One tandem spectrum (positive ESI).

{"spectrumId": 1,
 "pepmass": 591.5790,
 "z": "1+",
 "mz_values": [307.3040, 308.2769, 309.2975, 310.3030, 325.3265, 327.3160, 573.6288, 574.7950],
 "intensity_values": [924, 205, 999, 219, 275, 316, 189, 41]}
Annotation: Tentative composition C38H75N2O2+. A better scan would help confirm this. Some main peaks are unassigned, so the spectrum may be mixed. It comes off at 3636 s.

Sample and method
Sample origin: Mus musculus
Acquired on: LTQ Orbitrap Velos
This injection: material: brain cortex; method: LC-MS/MS lipidomics, positive mode, C18 150 mm; strain: C57BL/6J; extract: MPLEx chloroform/methanol, lipid phase; time: 1 days; treatment: West Nile virus E218A mutant
Title: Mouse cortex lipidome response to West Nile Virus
Keywords: omics, lipidomics, WNV
Accession: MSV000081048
